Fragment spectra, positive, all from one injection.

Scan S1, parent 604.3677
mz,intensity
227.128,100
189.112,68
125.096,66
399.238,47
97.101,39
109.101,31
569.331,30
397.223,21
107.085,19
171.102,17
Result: Ion formula probably C30H54NO11+. Retention time: 5.5 min.
Annotated peaks: 569.331: C30H49O10+; 399.238: C21H35O7+; 397.223: C21H33O7+; 227.128: C12H19O4+; 189.112: C9H17O4+; 171.102: C9H15O3+; 109.101: C8H13+; 107.085: C8H11+; 97.101: C7H13+

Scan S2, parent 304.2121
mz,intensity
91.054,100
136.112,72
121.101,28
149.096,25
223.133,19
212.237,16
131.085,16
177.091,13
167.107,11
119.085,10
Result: The ion is C15H30NO5+. A better scan would help confirm this. Retention time: 5.7 min.
Annotated peaks: 223.133: C13H19O3+; 167.107: C10H15O2+; 149.096: C10H13O+; 131.085: C10H11+; 121.101: C9H13+; 119.085: C9H11+; 91.054: C7H7+

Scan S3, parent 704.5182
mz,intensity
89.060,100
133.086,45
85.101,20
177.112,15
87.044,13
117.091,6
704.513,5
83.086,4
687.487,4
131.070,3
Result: [M+NH4]+ of C34H70O13; a weak lead is CCCCCCCCCCOCCOCCOCCOCCOCCOCCOCCOCCOCCOCCOCCOCCO or something close to it. Likely class: Organooxygen compounds. Retention time: 5.8 min.
Annotated peaks: 704.513: precursor; 177.112: C8H17O4+; 133.086: C6H13O3+; 117.091: C6H13O2+; 89.060: C4H9O2+; 87.044: C4H7O2+; 85.101: C6H13+
Structure candidates for C34H70O13 [M+NH4]+, most likely first: CCCCCCCCCCOCCOCCOCCOCCOCCOCCOCCOCCOCCOCCOCCOCCO 54%; not listed 46%

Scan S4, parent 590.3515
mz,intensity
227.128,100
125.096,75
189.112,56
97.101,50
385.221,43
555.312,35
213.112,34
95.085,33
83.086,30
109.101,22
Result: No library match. Tentative formulas, best first: C27H53NNaO11+, score 0.11. Low-mass fragments fit 109.101 C8H13+, 97.101 C7H13+, 95.085 C7H11+, 83.086 C6H11+. Retention time: 5.4 min.

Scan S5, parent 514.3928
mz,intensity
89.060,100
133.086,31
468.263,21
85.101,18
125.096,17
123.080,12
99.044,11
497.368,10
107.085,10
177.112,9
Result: Ion formula probably C25H56NO9+. A better scan would help confirm this. Retention time: 5.5 min.
Annotated peaks: 497.368: C25H53O9+; 177.112: C8H17O4+; 133.086: C6H13O3+; 123.080: C8H11O+; 107.085: C8H11+; 99.044: C5H7O2+; 89.060: C4H9O2+; 85.101: C6H13+
Structure candidates for C25H52O9 [M+NH4]+, most likely first: CCCCCCCCCOCCOCCOCCOCCOCCOCCOCCOCCO 39%; not listed 61%

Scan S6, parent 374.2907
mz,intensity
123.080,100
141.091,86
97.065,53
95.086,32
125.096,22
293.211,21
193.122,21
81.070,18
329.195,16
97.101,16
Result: Ion formula probably C20H40NO5+. A better scan would help confirm this. Retention time: 5.4 min.
Annotated peaks: 293.211: C18H29O3+; 193.122: C12H17O2+; 141.091: C8H13O2+; 123.080: C8H11O+; 97.101: C7H13+; 97.065: C6H9O+; 95.086: C7H11+; 81.070: C6H9+

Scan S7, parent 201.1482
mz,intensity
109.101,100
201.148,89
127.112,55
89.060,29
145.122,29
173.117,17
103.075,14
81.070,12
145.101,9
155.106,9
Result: Likely formula C11H20O3 ([M+H]+, ion C11H21O3+). Retention time: 5.4 min.
Annotated peaks: 201.148: precursor; 173.117: C9H17O3+; 155.106: C9H15O2+; 145.122: C8H17O2+; 127.112: C8H15O+; 109.101: C8H13+; 103.075: C5H11O2+; 81.070: C6H9+

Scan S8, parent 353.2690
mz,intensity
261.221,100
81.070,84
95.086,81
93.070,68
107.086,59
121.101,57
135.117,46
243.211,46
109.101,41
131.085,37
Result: Tentatively the lipid MG 18:3 (C21H36O4, [M+H]+). Retention time: 5.5 min.
Annotated peaks: 261.221: C18H29O+; 243.211: C18H27+; 135.117: C10H15+; 131.085: C10H11+; 121.101: C9H13+; 109.101: C8H13+; 107.086: C8H11+; 95.086: C7H11+; 93.070: C7H9+; 81.070: C6H9+

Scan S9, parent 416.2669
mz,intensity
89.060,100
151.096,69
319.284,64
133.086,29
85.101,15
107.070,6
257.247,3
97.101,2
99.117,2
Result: [M+NH4]+ of C18H38O7S; probably 2-[2-(2-dodecoxyethoxy)ethoxy]ethyl hydrogen sulfate, CCCCCCCCCCCCOCCOCCOCCOS(=O)(=O)O or a near isomer. Retention time: 5.8 min.
Annotated peaks: 319.284: C18H39O4+; 151.096: C6H15O4+; 133.086: C6H13O3+; 107.070: C4H11O3+; 89.060: C4H9O2+; 85.101: C6H13+
Structure candidates for C18H38O7S [M+NH4]+, most likely first: 2-[2-(2-dodecoxyethoxy)ethoxy]ethyl hydrogen sulfate, CCCCCCCCCCCCOCCOCCOCCOS(=O)(=O)O 70%; not listed 30%

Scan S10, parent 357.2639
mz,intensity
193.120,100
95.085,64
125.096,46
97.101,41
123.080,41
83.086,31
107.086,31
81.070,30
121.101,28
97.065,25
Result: Likely formula C20H36O5 ([M+H]+, ion C20H37O5+). Retention time: 5.4 min.
Annotated peaks: 123.080: C8H11O+; 121.101: C9H13+; 107.086: C8H11+; 97.101: C7H13+; 97.065: C6H9O+; 95.085: C7H11+; 83.086: C6H11+; 81.070: C6H9+

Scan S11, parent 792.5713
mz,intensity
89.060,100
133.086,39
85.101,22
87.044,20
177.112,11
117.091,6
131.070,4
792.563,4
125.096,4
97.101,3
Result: Ion formula probably C38H82NO15+. A better scan would help confirm this. Retention time: 5.8 min.
Annotated peaks: 792.563: precursor; 177.112: C8H17O4+; 133.086: C6H13O3+; 117.091: C6H13O2+; 89.060: C4H9O2+; 87.044: C4H7O2+; 85.101: C6H13+
Structure candidates for C38H78O15 [M+NH4]+, most likely first: CCCCCCCCCCOCCOCCOCCOCCOCCOCCOCCOCCOCCOCCOCCOCCOCCOCCO 43%; not listed 57%

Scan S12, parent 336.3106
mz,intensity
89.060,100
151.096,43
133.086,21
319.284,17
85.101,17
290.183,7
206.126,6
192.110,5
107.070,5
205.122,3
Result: [M+NH4]+ of C18H38O4; probably Triethylene Glycol Monododecyl Ether, CCCCCCCCCCCCOCCOCCOCCO or a near isomer. Retention time: 5.8 min.
Annotated peaks: 319.284: C18H39O4+; 151.096: C6H15O4+; 107.070: C4H11O3+; 85.101: C6H13+
Structure candidates for C18H38O4 [M+NH4]+, most likely first: Triethylene Glycol Monododecyl Ether, CCCCCCCCCCCCOCCOCCOCCO 71%; 2-[2-[2-(10-methylundecoxy)ethoxy]ethoxy]ethanol, CC(C)CCCCCCCCCOCCOCCOCCO 6%; 2-[2-[2-(3-methylundecoxy)ethoxy]ethoxy]ethanol, CCCCCCCCC(C)CCOCCOCCOCCO 5%; 2-[2-[2-(9-methylundecoxy)ethoxy]ethoxy]ethanol, CCC(C)CCCCCCCCOCCOCCOCCO 4%; 2-[2-[2-(5-methylundecoxy)ethoxy]ethoxy]ethanol, CCCCCCC(C)CCCCOCCOCCOCCO 3%; not listed 11%

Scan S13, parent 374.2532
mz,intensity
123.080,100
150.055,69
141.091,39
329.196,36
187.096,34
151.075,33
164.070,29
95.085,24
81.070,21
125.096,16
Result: Ion formula probably C19H36NO6+. This ion alone may not settle the call. Retention time: 5.6 min.
Annotated peaks: 329.196: C17H29O6+; 187.096: C9H15O4+; 164.070: C9H10NO2+; 151.075: C9H11O2+; 150.055: C8H8NO2+; 141.091: C8H13O2+; 123.080: C8H11O+; 95.085: C7H11+; 81.070: C6H9+

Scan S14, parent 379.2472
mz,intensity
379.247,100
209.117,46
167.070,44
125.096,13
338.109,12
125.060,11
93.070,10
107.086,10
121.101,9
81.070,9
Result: Ion formula probably C22H35O5+. A better scan would help confirm this. Retention time: 5.4 min.
Annotated peaks: 379.247: precursor; 209.117: C12H17O3+; 167.070: C9H11O3+; 125.060: C7H9O2+; 121.101: C9H13+; 107.086: C8H11+; 93.070: C7H9+; 81.070: C6H9+

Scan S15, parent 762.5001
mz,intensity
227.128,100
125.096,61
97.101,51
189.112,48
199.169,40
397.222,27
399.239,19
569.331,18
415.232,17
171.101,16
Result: Likely formula C39H68O13 ([M+NH4]+, ion C39H72NO13+). Retention time: 5.6 min.
Annotated peaks: 415.232: C21H35O8+; 399.239: C21H35O7+; 397.222: C21H33O7+; 227.128: C12H19O4+; 199.169: C12H23O2+; 189.112: C9H17O4+; 171.101: C9H15O3+; 97.101: C7H13+

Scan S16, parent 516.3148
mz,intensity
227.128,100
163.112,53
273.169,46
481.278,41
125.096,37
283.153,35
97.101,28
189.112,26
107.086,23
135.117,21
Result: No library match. Tentative formulas, best first: C26H46NO9+, score 0.20. Losses from the precursor: H2O + NH3 to 481.278. Low-mass fragments fit 163.112 C11H15O+, 135.117 C10H15+, 107.086 C8H11+, 97.101 C7H13+. Retention time: 5.6 min.

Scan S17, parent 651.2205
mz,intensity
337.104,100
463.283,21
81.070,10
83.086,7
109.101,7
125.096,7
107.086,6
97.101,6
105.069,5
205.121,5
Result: Ion formula probably C36H36NaO10+. Retention time: 5.4 min.
Annotated peaks: 337.104: C18H18NaO5+; 109.101: C8H13+; 107.086: C8H11+; 105.069: C8H9+; 97.101: C7H13+; 83.086: C6H11+; 81.070: C6H9+

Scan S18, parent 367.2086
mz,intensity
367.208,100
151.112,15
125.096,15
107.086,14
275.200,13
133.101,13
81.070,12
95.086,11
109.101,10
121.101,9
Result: Likely formula C18H32O6 ([M+Na]+, ion C18H32NaO6+). Retention time: 5.5 min.
Annotated peaks: 367.208: precursor; 275.200: C18H27O2+; 151.112: C10H15O+; 133.101: C10H13+; 121.101: C9H13+; 109.101: C8H13+; 107.086: C8H11+; 95.086: C7H11+; 81.070: C6H9+

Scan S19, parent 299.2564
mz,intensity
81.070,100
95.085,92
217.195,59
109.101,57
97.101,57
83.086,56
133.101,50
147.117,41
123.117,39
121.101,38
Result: Tentatively the lipid FA 16:1;O ethyl ester (C18H34O3, [M+H]+). Retention time: 5.5 min.
Annotated peaks: 217.195: C16H25+; 147.117: C11H15+; 133.101: C10H13+; 123.117: C9H15+; 121.101: C9H13+; 109.101: C8H13+; 97.101: C7H13+; 95.085: C7H11+; 83.086: C6H11+; 81.070: C6H9+

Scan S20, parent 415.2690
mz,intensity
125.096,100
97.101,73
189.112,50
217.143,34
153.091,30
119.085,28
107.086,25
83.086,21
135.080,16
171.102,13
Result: Ion formula probably C22H39O7+. This ion alone may not settle the call. Retention time: 5.4 min.
Annotated peaks: 217.143: C11H21O4+; 189.112: C9H17O4+; 171.102: C9H15O3+; 153.091: C9H13O2+; 119.085: C9H11+; 107.086: C8H11+; 97.101: C7H13+; 83.086: C6H11+

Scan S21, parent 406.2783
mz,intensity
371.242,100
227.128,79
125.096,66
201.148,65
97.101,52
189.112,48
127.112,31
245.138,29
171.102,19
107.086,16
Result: Ion formula probably C20H40NO7+. Retention time: 5.5 min.
Annotated peaks: 371.242: C20H35O6+; 245.138: C12H21O5+; 201.148: C11H21O3+; 189.112: C9H17O4+; 171.102: C9H15O3+; 127.112: C8H15O+; 107.086: C8H11+; 97.101: C7H13+

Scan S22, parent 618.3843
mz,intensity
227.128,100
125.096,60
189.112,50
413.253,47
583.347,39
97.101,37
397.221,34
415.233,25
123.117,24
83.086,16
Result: Ion formula probably C31H56NO11+. Retention time: 5.6 min.
Annotated peaks: 583.347: C31H51O10+; 415.233: C21H35O8+; 413.253: C22H37O7+; 397.221: C21H33O7+; 227.128: C12H19O4+; 189.112: C9H17O4+; 123.117: C9H15+; 97.101: C7H13+; 83.086: C6H11+

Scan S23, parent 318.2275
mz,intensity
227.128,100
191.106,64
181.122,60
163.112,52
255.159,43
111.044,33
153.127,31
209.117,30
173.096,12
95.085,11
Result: Likely formula C16H28O5 ([M+NH4]+, ion C16H32NO5+). Much of the strong signal is not assigned to this ion. Retention time: 5.5 min.

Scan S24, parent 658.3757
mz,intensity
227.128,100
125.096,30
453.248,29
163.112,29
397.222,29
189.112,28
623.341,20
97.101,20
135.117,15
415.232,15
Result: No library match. No formula scored well. Low-mass fragments fit 163.112 C11H15O+, 135.117 C10H15+, 97.101 C7H13+. Retention time: 5.6 min.

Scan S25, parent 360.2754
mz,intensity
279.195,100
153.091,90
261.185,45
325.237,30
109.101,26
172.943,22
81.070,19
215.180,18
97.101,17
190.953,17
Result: Likely formula C19H34O5 ([M+NH4]+, ion C19H38NO5+). Retention time: 5.6 min.
Annotated peaks: 325.237: C19H33O4+; 279.195: C17H27O3+; 261.185: C17H25O2+; 215.180: C16H23+; 153.091: C9H13O2+; 109.101: C8H13+; 97.101: C7H13+; 81.070: C6H9+
Structure candidates for C19H34O5 [M+NH4]+, most likely first: CCOC(=O)CCCCCCCC(=O)CCCCCCCC(=O)O (in silico) 12%; not listed 88%

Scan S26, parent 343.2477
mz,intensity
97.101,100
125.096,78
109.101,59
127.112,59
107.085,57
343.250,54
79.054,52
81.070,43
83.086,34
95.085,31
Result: Ion formula probably C19H35O5+. Retention time: 5.4 min.
Annotated peaks: 343.250: precursor; 127.112: C8H15O+; 109.101: C8H13+; 107.085: C8H11+; 97.101: C7H13+; 95.085: C7H11+; 83.086: C6H11+; 81.070: C6H9+; 79.054: C6H7+

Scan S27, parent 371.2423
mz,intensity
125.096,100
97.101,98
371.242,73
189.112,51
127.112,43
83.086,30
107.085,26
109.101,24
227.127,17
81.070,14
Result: Likely formula C20H34O6 ([M+H]+, ion C20H35O6+). Retention time: 5.5 min.
Annotated peaks: 371.242: precursor; 227.127: C12H19O4+; 189.112: C9H17O4+; 127.112: C8H15O+; 109.101: C8H13+; 107.085: C8H11+; 97.101: C7H13+; 83.086: C6H11+; 81.070: C6H9+

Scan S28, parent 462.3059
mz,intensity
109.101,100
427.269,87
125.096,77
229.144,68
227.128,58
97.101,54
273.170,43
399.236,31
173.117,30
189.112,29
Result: Likely formula C23H40O8 ([M+NH4]+, ion C23H44NO8+). Retention time: 5.6 min.
Annotated peaks: 427.269: C23H39O7+; 399.236: C21H35O7+; 273.170: C14H25O5+; 229.144: C12H21O4+; 227.128: C12H19O4+; 189.112: C9H17O4+; 173.117: C9H17O3+; 109.101: C8H13+; 97.101: C7H13+

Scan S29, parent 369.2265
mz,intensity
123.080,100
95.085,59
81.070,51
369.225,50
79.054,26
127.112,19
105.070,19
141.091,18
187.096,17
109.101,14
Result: Ion formula probably C20H33O6+. This ion alone may not settle the call. Retention time: 5.4 min.
Annotated peaks: 369.225: precursor; 187.096: C9H15O4+; 141.091: C8H13O2+; 127.112: C8H15O+; 123.080: C8H11O+; 109.101: C8H13+; 105.070: C8H9+; 95.085: C7H11+; 81.070: C6H9+; 79.054: C6H7+

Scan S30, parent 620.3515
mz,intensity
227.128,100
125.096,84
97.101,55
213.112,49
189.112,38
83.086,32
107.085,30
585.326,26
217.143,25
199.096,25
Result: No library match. No formula scored well. Low-mass fragments fit 107.085 C8H11+, 97.101 C7H13+, 83.086 C6H11+. Retention time: 5.6 min.

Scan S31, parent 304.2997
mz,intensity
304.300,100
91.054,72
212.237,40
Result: Benzododecinium, CCCCCCCCCCCC[N+](C)(C)Cc1ccccc1 or a close isomer (C21H38N, [M]+). Retention time: 5.8 min.
Annotated peaks: 304.300: precursor; 212.237: C14H30N+; 91.054: C7H7+
Structure candidates for C21H38N [M]+, most likely first: Benzododecinium, CCCCCCCCCCCC[N+](C)(C)Cc1ccccc1 97%; not listed 3%

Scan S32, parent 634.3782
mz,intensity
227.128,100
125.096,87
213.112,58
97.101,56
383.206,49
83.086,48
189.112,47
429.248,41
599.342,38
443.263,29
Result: Likely formula C31H52O12 ([M+NH4]+, ion C31H56NO12+). Retention time: 5.8 min.
Annotated peaks: 599.342: C31H51O11+; 443.263: C23H39O8+; 429.248: C22H37O8+; 383.206: C20H31O7+; 227.128: C12H19O4+; 213.112: C11H17O4+; 189.112: C9H17O4+; 97.101: C7H13+; 83.086: C6H11+

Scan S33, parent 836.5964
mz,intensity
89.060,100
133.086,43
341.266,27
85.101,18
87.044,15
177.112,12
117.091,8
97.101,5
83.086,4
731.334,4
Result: [M+NH4]+ of C40H82O16; a weak lead is CCCCCCCCCCOCCOCCOCCOCCOCCOCCOCCOCCOCCOCCOCCOCCOCCOCCOCCO or something close to it. A better scan would help confirm this. Retention time: 5.8 min.
Annotated peaks: 177.112: C8H17O4+; 133.086: C6H13O3+; 117.091: C6H13O2+; 97.101: C7H13+; 89.060: C4H9O2+; 87.044: C4H7O2+; 85.101: C6H13+; 83.086: C6H11+
Structure candidates for C40H82O16 [M+NH4]+, most likely first: CCCCCCCCCCOCCOCCOCCOCCOCCOCCOCCOCCOCCOCCOCCOCCOCCOCCOCCO 35%; not listed 65%

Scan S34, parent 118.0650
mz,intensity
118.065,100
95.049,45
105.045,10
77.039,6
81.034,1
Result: Ion formula probably C8H8N+. Retention time: 5.4 min.

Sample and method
Study organism: Homo sapiens
Acquired on: Q Exactive
Preparation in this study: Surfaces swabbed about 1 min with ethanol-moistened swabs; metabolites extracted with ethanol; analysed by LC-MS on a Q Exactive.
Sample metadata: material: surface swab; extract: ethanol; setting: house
Data set: Homechem LCMS data
Tags: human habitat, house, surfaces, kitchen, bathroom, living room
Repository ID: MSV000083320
